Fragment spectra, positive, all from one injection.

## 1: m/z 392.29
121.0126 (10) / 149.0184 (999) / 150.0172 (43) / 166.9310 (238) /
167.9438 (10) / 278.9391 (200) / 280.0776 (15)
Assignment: Reads as siloxane background ion. A better scan would help confirm this. Observed at 0.2 min.

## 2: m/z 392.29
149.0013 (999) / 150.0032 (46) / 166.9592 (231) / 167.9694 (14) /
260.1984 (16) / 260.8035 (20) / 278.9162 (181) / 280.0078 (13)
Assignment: Reads as siloxane background ion. A better scan would help confirm this. Observed at 0.3 min.

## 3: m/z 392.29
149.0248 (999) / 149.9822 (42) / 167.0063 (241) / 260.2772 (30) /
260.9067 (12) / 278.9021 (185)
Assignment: Reads as siloxane background ion. A better scan would help confirm this. Observed at 0.3 min.

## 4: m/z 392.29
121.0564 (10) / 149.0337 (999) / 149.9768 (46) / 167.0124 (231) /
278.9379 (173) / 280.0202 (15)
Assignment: Reads as siloxane background ion. A better scan would help confirm this. Observed at 0.2 min.

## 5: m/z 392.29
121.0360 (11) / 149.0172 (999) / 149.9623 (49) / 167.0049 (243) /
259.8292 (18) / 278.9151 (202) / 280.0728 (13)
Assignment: Reads as siloxane background ion. A better scan would help confirm this. Observed at 0.4 min.

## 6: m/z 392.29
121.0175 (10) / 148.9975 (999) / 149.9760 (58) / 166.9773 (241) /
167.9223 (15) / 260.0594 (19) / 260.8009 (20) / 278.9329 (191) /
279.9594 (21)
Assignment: Reads as siloxane background ion. A better scan would help confirm this. Observed at 0.2 min.

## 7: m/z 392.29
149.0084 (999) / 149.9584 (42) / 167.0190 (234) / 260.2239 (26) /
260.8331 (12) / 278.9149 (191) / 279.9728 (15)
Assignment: Reads as siloxane background ion. A better scan would help confirm this. Observed at 0.4 min.

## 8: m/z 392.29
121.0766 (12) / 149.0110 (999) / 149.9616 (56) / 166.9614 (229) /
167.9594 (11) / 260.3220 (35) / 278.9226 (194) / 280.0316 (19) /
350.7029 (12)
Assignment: Reads as siloxane background ion. A better scan would help confirm this. Observed at 0.4 min.

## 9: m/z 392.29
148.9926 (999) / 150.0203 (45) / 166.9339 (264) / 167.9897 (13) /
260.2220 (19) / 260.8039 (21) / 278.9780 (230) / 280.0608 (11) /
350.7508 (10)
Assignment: Reads as siloxane background ion. A better scan would help confirm this. Observed at 0.2 min.

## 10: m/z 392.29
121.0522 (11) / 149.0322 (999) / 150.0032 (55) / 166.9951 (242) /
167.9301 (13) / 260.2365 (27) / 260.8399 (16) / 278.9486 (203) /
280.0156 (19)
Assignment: Reads as siloxane background ion. A better scan would help confirm this. Observed at 0.4 min.

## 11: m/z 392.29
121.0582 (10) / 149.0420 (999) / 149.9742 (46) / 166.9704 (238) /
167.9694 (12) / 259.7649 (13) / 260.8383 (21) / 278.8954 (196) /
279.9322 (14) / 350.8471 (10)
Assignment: Reads as siloxane background ion. Observed at 0.3 min.

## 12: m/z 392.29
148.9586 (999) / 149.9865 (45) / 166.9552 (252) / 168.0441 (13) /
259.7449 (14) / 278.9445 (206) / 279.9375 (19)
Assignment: Reads as siloxane background ion. A better scan would help confirm this. Observed at 0.3 min.

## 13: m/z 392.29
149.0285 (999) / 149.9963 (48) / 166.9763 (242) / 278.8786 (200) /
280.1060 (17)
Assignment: Reads as siloxane background ion. A better scan would help confirm this. Observed at 0.2 min.

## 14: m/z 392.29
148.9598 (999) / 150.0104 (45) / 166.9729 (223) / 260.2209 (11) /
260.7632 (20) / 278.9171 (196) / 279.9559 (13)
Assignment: Reads as siloxane background ion. A better scan would help confirm this. Observed at 0.2 min.

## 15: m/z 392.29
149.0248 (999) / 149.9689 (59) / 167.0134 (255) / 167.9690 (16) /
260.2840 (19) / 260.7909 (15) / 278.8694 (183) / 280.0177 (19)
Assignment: Reads as siloxane background ion. A better scan would help confirm this. Observed at 0.3 min.

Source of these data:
Sample origin: Thalassiosira pseudonana
Instrument: Thermo Scientific LTQ FT Ultra
Extract: 90:10 water:acetonitrile
Method: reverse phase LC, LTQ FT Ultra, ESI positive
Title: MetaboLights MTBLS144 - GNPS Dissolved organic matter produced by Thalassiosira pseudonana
Keywords: Thalassiosira pseudonana
